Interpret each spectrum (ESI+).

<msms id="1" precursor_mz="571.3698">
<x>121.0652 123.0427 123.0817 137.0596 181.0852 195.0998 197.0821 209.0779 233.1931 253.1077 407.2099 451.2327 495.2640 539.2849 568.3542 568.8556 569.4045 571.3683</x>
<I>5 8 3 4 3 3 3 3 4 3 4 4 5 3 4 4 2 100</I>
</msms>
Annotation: By mass alone: 121.0652 C8H9O+. Formula: undetermined. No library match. It comes off at 482 s.

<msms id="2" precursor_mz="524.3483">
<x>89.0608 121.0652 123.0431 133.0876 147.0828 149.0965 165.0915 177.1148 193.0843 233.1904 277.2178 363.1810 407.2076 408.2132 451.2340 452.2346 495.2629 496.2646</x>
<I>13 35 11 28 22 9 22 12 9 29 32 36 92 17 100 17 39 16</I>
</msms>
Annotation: By mass alone: 149.0965 C10H13O+, 121.0652 C8H9O+. Formula: undetermined. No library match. It comes off at 456 s.

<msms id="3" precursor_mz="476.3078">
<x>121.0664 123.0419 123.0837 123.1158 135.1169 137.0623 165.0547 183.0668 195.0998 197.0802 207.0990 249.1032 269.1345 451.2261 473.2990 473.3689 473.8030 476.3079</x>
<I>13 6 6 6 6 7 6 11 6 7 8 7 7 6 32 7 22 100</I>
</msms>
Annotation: By mass alone: 135.1169 C10H15+. Formula: undetermined. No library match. It comes off at 477 s.

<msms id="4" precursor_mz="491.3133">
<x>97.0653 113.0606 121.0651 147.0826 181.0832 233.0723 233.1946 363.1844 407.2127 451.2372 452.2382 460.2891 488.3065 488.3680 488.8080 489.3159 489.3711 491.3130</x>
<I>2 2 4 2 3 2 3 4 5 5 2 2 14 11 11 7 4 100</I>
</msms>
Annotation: By mass alone: 121.0651 C8H9O+, 113.0606 C6H9O2+, 97.0653 C6H9O+. Formula: undetermined. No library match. It comes off at 460 s.

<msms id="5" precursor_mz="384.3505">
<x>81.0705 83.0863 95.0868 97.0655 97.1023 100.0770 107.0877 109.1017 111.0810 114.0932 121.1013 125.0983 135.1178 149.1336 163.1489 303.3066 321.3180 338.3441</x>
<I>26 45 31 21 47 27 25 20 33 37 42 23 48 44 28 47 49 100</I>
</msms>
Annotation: Losses from the precursor: CH2O2 to 338.3441. By mass alone: 163.1489 C12H19+, 135.1178 C10H15+, 121.1013 C9H13+, 111.0810 C7H11O+, 109.1017 C8H13+, 97.0655 C6H9O+, 83.0863 C6H11+, 81.0705 C6H9+. Formula: undetermined. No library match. It comes off at 507 s.

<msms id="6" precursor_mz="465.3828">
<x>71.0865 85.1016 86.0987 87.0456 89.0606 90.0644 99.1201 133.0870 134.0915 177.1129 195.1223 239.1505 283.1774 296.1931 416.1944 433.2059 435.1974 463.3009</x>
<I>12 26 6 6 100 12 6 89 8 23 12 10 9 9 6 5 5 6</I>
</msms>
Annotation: [M+H]+ of C25H52O7; a weak lead is CCCCCCCCCCCCCOCCOCCOCCOCCOCCOCCO or something close to it. Class: Organooxygen compounds. Confidence 0.50. It comes off at 435 s.
Peaks:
m/z 71.0865 C5H11+
m/z 85.1016 C6H13+
m/z 195.1223 C8H19O5+
m/z 239.1505 C10H23O6+
Possible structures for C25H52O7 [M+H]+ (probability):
42% CCCCCCCCCCCCCOCCOCCOCCOCCOCCOCCO
5% CC(C)CCCCCCCCCCOCCOCCOCCOCCOCCOCCO
53% not listed

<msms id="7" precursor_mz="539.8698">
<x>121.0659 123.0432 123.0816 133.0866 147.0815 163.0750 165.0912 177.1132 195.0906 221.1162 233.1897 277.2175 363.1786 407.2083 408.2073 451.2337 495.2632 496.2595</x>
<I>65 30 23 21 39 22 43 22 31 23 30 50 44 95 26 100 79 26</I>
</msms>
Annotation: By mass alone: 133.0866 C6H13O3+, 121.0659 C8H9O+. Formula: undetermined. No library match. It comes off at 470 s.

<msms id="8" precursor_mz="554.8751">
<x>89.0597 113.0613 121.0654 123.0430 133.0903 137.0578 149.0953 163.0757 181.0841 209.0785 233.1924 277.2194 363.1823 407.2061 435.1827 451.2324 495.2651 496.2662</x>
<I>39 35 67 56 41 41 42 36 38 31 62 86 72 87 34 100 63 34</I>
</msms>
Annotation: By mass alone: 121.0654 C8H9O+, 89.0597 C4H9O2+. Formula: undetermined. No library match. It comes off at 455 s.

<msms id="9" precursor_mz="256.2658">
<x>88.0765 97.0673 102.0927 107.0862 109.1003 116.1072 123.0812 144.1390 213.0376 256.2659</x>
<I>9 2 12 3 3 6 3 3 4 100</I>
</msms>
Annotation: By mass alone: 144.1390 C8H18NO+, 88.0765 C4H10NO+. Formula: undetermined. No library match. It comes off at 465 s.

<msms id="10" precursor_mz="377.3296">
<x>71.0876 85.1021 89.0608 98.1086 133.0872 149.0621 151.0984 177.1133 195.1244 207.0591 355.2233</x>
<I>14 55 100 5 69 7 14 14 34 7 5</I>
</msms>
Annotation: By mass alone: 89.0608 C4H9O2+, 85.1021 C6H13+. Formula: undetermined. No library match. It comes off at 436 s.

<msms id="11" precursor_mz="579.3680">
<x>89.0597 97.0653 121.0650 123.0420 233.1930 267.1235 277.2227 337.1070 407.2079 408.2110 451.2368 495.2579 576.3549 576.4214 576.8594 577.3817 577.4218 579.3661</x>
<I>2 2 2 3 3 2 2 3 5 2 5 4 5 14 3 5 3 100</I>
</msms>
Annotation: By mass alone: 97.0653 C6H9O+, 89.0597 C4H9O2+. Formula: undetermined. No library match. It comes off at 453 s.

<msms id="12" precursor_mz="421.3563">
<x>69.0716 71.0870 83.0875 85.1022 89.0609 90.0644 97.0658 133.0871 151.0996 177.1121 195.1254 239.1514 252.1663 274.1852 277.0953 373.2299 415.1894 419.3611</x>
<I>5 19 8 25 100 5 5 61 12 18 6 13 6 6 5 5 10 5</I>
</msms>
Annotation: By mass alone: 97.0658 C6H9O+, 85.1022 C6H13+. Formula: undetermined. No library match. It comes off at 438 s.

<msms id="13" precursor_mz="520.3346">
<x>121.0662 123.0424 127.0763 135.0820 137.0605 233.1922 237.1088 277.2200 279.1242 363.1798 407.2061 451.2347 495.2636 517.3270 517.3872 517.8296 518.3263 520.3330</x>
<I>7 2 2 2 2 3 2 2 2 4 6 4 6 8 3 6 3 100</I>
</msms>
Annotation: By mass alone: 137.0605 C8H9O2+, 127.0763 C7H11O2+. Formula: undetermined. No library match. It comes off at 472 s.

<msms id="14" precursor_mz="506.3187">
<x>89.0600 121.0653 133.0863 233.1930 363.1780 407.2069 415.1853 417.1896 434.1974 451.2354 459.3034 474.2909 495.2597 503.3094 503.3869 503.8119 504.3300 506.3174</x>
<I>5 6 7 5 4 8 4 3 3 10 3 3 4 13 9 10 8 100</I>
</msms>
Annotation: Losses from the precursor: CH4O to 474.2909. By mass alone: 133.0863 C6H13O3+, 121.0653 C8H9O+, 89.0600 C4H9O2+. Formula: undetermined. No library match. It comes off at 444 s.

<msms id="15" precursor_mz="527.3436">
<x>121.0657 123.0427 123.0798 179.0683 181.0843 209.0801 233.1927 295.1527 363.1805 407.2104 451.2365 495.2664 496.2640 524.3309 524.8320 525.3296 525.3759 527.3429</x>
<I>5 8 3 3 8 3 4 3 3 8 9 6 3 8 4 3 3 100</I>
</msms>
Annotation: By mass alone: 121.0657 C8H9O+. Formula: undetermined. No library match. It comes off at 486 s.

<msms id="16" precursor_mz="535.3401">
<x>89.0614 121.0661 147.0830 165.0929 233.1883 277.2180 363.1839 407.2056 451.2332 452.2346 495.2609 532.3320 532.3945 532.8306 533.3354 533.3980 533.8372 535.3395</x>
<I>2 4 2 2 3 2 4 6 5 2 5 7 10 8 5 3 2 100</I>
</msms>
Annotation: Formula: undetermined. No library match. It comes off at 456 s.

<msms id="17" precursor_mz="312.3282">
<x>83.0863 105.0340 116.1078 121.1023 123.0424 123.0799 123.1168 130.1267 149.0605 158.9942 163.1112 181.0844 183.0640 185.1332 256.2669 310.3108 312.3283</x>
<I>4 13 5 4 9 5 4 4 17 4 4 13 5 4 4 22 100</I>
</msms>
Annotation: Best ion formula, uncertain: C20H42NO+. It comes off at 568 s.

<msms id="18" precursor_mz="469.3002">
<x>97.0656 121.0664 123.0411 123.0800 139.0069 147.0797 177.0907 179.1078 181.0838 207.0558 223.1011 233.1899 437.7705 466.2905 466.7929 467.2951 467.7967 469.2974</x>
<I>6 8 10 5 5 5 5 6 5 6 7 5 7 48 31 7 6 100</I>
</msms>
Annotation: By mass alone: 97.0656 C6H9O+. Formula: undetermined. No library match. It comes off at 462 s.

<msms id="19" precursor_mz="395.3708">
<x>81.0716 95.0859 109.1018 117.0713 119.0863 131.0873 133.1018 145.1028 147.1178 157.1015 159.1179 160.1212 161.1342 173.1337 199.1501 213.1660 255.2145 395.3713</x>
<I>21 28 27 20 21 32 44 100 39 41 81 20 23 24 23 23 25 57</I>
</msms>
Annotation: By mass alone: 159.1179 C12H15+, 157.1015 C12H13+, 147.1178 C11H15+, 133.1018 C10H13+, 119.0863 C9H11+, 109.1018 C8H13+, 95.0859 C7H11+. Formula: undetermined. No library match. It comes off at 461 s.

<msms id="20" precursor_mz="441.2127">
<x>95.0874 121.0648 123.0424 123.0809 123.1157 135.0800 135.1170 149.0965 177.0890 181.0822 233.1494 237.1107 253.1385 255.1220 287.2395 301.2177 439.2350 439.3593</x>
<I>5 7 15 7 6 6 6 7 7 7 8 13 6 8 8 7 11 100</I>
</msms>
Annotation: By mass alone: 149.0965 C10H13O+, 135.1170 C10H15+, 123.0809 C8H11O+. Formula: undetermined. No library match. It comes off at 539 s.

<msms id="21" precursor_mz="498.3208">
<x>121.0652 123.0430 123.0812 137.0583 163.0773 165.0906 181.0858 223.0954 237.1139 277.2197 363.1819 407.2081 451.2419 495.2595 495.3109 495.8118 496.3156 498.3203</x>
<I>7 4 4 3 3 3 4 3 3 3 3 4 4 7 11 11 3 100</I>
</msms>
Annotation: By mass alone: 123.0812 C8H11O+, 121.0652 C8H9O+. Formula: undetermined. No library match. It comes off at 474 s.

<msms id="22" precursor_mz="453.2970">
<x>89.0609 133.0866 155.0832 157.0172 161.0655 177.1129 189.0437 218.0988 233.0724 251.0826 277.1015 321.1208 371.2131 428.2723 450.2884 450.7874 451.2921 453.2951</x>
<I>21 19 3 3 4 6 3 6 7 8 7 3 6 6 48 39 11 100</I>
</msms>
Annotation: By mass alone: 133.0866 C6H13O3+. Formula: undetermined. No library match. It comes off at 426 s.

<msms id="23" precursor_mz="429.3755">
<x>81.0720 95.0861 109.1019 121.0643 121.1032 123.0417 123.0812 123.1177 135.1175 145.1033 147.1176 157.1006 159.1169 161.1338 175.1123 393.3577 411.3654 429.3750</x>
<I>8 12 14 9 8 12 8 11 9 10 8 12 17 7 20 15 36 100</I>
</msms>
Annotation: C29H49O2+; most likely C29H48O2 as [M+H]+. No structure assigned. Class: Steroids and steroid derivatives. This scan alone may not settle the call. Confidence 0.83. It comes off at 560 s.
Peaks:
m/z 95.0861 C7H11+
m/z 109.1019 C8H13+
m/z 121.0643 C8H9O+
m/z 123.0812 C8H11O+
m/z 123.1177 C9H15+
m/z 135.1175 C10H15+
m/z 147.1176 C11H15+
m/z 157.1006 C12H13+
m/z 159.1169 C12H15+
m/z 175.1123 C12H15O+
m/z 429.3750 C29H49O2+ (precursor)
Possible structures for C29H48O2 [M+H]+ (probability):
27% CCC(CCC(C)C1CCC2C3C(=O)C=C4CC(O)CCC4(C)C3CCC12C)C(C)C
8% CCC(CCC(C)C1CCC2C3C(C=O)=C4CC(O)CCC4(C)C3CCC12C)C(C)C
4% Stigmastane-3,6-dione, CCC(CCC(C)C1CCC2C3CC(=O)C4CC(=O)CCC4(C)C3CCC12C)C(C)C
3% CCC(CCC(C)C1CCC2C3C(=O)C(=O)C4CCCCC4(C)C3CCC12C)C(C)C
58% not listed

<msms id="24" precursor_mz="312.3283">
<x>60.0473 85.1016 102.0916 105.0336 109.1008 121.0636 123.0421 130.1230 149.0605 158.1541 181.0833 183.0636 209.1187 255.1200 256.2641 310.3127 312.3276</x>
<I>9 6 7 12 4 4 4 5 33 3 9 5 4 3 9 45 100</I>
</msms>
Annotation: Best ion formula, uncertain: C20H42NO+. This scan alone may not settle the call. It comes off at 535 s.

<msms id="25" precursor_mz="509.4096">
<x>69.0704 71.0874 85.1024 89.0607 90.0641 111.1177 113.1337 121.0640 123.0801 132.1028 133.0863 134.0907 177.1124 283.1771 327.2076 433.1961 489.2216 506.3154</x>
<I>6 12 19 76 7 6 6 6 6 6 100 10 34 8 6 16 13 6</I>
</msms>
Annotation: By mass alone: 133.0863 C6H13O3+, 132.1028 C6H14NO2+, 111.1177 C8H15+, 89.0607 C4H9O2+, 69.0704 C5H9+. Formula: undetermined. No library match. It comes off at 439 s.

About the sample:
Sample origin: Homo sapiens
MS platform: maXis
Sample: clinical group: preterm infant; material: infant stool; method: C18 RP-UHPLC, positive mode, Bruker maXis
Title: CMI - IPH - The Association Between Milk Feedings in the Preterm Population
